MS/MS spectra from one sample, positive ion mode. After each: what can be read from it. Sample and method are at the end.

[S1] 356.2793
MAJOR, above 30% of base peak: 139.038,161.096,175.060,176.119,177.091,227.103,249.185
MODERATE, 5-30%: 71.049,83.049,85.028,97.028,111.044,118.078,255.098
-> Best ion formula, uncertain: C20H38NO4+. A better scan would help confirm this. Estimated probability 0.76. Retention 1.7 min.
Peak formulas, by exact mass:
- 177.091 C11H13O2+
- 176.119 C12H16O+•
- 161.096 C11H13O+
- 139.038 C7H7O3+
- 111.044 C6H7O2+
- 97.028 C5H5O2+
- 85.028 C4H5O2+
- 83.049 C5H7O+
- 71.049 C4H7O+

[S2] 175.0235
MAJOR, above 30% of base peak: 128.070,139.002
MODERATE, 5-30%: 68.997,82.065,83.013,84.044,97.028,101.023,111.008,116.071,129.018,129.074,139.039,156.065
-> Ion formula C6H7O6+; adduct and structure open. Retention 1.7 min.

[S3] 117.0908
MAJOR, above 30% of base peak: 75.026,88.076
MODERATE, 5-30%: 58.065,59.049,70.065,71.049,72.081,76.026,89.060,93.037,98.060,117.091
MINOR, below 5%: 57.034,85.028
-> Neutral losses: C2H4 to 89.060, C2H6O to 71.049. Low-mass fragments fit 89.060 C4H9O2+, 88.076 C4H10NO+, 72.081 C4H10N+, 71.049 C4H7O+, 70.065 C4H8N+, 59.049 C3H7O+, 58.065 C3H8N+. Retention 1.7 min.

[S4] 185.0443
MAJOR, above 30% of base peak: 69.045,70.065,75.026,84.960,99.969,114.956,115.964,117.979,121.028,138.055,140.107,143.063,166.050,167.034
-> Neutral losses: H2O to 167.034, CH2O2 + H2O to 121.028. Low-mass fragments fit 69.045 C3H5N2+. Retention 1.7 min.

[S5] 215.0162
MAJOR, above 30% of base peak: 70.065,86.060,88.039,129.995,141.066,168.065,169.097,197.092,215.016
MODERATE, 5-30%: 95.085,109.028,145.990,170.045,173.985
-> Unassigned. Retention 1.7 min.

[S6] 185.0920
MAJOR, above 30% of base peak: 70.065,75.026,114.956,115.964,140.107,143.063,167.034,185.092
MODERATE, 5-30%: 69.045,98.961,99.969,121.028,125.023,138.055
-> Best ion formula, uncertain: C8H13N2O3+. The call may need more than this one scan. Much of the strong signal is not assigned to this ion. Retention 1.7 min.

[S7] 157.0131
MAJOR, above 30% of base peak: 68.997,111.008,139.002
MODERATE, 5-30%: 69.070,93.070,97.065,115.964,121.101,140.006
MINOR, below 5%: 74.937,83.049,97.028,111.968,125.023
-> Likely formula C6H4O5 ([M+H]+, ion C6H5O5+). Estimated probability 0.81. Retention 1.7 min.
Peak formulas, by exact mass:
- 111.008 C5H3O3+
- 68.997 C3HO2+
Chance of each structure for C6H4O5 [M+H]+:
- 2-hydroxy-6-oxopyran-4-carboxylic acid, O=C(O)c1cc(O)oc(=O)c1: 0.11
- 2,5-Furandicarboxylic acid, O=C(O)c1ccc(C(=O)O)o1: 0.08
- 4-hydroxy-6-oxopyran-3-carboxylic acid, O=C(O)c1coc(=O)cc1O: 0.06
- 4-hydroxy-6-oxopyran-2-carboxylic acid, O=C(O)c1cc(O)cc(=O)o1: 0.05
- other: 0.70

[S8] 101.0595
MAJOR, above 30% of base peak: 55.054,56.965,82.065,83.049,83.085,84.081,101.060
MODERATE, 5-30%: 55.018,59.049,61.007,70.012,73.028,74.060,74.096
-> Neutral losses: H2O to 83.049, C2H4 to 73.028, C2H2O to 59.049, CH2O2 to 55.054. Low-mass fragments fit 83.049 C5H7O+, 73.028 C3H5O2+, 59.049 C3H7O+, 55.054 C4H7+, 55.018 C3H3O+. Retention 1.8 min.

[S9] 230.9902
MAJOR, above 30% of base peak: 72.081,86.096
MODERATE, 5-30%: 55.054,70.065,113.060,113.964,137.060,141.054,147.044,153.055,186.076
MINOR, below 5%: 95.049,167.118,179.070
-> Likely inorganic or metal-containing ion. A better scan would help confirm this. Estimated probability 0.78. Retention 1.8 min.

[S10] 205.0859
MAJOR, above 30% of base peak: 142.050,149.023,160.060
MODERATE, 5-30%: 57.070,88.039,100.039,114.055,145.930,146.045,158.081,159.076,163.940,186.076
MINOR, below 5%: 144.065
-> Ion formula C12H13O3+; adduct and structure open. Much of the strong signal is not assigned to this ion. Retention 1.8 min.

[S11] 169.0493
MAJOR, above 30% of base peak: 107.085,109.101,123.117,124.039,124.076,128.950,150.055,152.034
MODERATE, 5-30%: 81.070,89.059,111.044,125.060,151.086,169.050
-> Best ion formula, uncertain: C8H9O4+. Much of the strong signal is not assigned to this ion. Retention 1.8 min.

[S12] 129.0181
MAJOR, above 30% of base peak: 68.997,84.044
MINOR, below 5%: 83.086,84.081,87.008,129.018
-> Best ion formula, uncertain: C5H5O4+. Much of the strong signal is not assigned to this ion. Retention 1.8 min.

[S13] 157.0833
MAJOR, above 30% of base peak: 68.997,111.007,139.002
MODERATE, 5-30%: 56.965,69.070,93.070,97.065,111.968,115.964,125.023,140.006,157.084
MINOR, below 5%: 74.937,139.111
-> Best ion formula, uncertain: C6H14NaO3+. A better scan would help confirm this. Much of the strong signal is not assigned to this ion. Retention 1.8 min.

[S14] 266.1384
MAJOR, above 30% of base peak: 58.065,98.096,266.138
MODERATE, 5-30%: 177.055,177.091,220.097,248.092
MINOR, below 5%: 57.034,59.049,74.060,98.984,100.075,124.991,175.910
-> Best ion formula, uncertain: C14H20NO4+. A better scan would help confirm this. Estimated probability 0.72. Retention 1.9 min.
Peak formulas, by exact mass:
- 266.138 C14H20NO4+ (precursor)
- 220.097 C12H14NO3+
- 177.091 C11H13O2+
- 177.055 C10H9O3+
- 100.075 C5H10NO+
- 98.096 C6H12N+
- 74.060 C3H8NO+
- 59.049 C3H7O+
- 58.065 C3H8N+
- 57.034 C3H5O+

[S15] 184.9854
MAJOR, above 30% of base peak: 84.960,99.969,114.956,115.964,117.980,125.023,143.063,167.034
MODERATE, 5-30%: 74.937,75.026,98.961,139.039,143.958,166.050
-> Likely inorganic or metal-containing ion. Estimated probability 0.80. Retention 1.9 min.

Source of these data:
Listed for the study as a whole: Aspergillaceae sp., Meruliaceae sp.
Acquired on: Q Exactive Plus
Extract: 50/50 methanol/water
Material: unwetted wood shavings
Dataset: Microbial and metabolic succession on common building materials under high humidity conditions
Tags: metabolomics, built environment, wood
Accession: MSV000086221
